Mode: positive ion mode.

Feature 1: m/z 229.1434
* 211.1328|13 "C12H19O3+"
* 211.0756|100
* 193.1226|18 "C12H17O2+"
* 183.0802|11
* 151.1119|42 "C10H15O+"
* 147.1170|45 "C11H15+"
* 119.0858|15 "C9H11+"
* 113.0598|16 "C6H9O2+"
* 111.0806|15 "C7H11O+"
* 101.0599|29 "C5H9O2+"
Assignment: Likely formula C12H20O4 ([M+H]+, ion C12H21O4+). Eluted at 142 s.

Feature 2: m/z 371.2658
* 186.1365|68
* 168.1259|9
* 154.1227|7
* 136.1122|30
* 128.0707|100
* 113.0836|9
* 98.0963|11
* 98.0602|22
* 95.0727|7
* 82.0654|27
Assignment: Possibly a dimer of the ion at 186.1365. Tentative formulas, best first: C18H35N4O4+ (score 0.27, explains 98%). Small ions: 136.1122 C9H14N+, 98.0963 C6H12N+, 98.0602 C5H8NO+, 82.0654 C5H8N+. Eluted at 143 s.

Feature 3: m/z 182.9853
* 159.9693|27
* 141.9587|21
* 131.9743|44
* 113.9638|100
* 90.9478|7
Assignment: Likely inorganic or metal-containing ion. Eluted at 140 s.

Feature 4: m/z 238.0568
* 238.0569|99 "precursor"
* 149.0091|23 "C5H9OS2+"
* 138.0043|81 "C3H8NOS2+"
* 126.0550|9 "C6H8NO2+"
* 115.0213|47 "C5H7OS+"
* 106.0324|12 "C3H8NOS+"
* 101.0597|11 "C5H9O2+"
* 90.0551|46 "C3H8NO2+"
* 88.0218|11 "C3H6NS+"
* 83.0494|100 "C5H7O+"
Assignment: Tentative composition C8H16NO3S2+. Eluted at 142 s.

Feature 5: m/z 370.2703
* 370.2701|33 "precursor"
* 323.2697|6
* 297.2176|100 "C16H29N2O3+"
* 250.2169|68 "C16H28NO+"
* 193.1589|10 "C13H21O+"
* 175.1485|8 "C13H19+"
* 135.1170|11 "C10H15+"
* 109.1013|5 "C8H13+"
* 83.0494|5 "C5H7O+"
Assignment: Likely formula C19H35N3O4 ([M+H]+, ion C19H36N3O4+). Eluted at 148 s.

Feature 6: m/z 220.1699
* 220.1699|100 "precursor"
* 114.1279|60 "C7H16N+"
* 107.0492|73 "C7H7O+"
Assignment: Tentatively 2-[[cyclohexyl(methyl)amino]methyl]phenol, CN(Cc1ccccc1O)C1CCCCC1 (C14H21NO, [M+H]+). Likely class: Benzene and substituted derivatives. Eluted at 145 s.
Structure candidates for C14H21NO [M+H]+, most likely first: 2-[[cyclohexyl(methyl)amino]methyl]phenol, CN(Cc1ccccc1O)C1CCCCC1 (0.60); none of these (0.40)

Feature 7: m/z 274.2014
* 239.1278|100
* 221.1169|76
* 211.1331|55 "C12H19O3+"
* 193.1223|55 "C12H17O2+"
* 175.1117|34 "C12H15O+"
* 167.9937|69
* 154.1591|52 "C10H20N+"
* 151.1119|34
* 111.0805|45 "C7H11O+"
* 101.0596|46 "C5H9O2+"
Assignment: Tentative composition C14H28NO4+. Eluted at 142 s.

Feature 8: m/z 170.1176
* 170.1177|97 "precursor"
* 146.9816|36
* 139.0755|11 "C8H11O2+"
* 128.9712|13
* 123.9660|9
* 113.0598|100 "C6H9O2+"
* 112.0759|18 "C6H10NO+"
* 111.0809|10 "C7H11O+"
* 95.0492|31 "C6H7O+"
* 85.0650|13 "C5H9O+"
Assignment: Likely formula C9H15NO2 ([M+H]+, ion C9H16NO2+). Eluted at 140 s.

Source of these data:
Source: Marinobacter
Instrument: Q Exactive
Preparation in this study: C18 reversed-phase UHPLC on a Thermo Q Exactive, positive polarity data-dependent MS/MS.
Run details: treatment: iron 3 mM
Title: Bacterial inhibitory zone exp 20190118
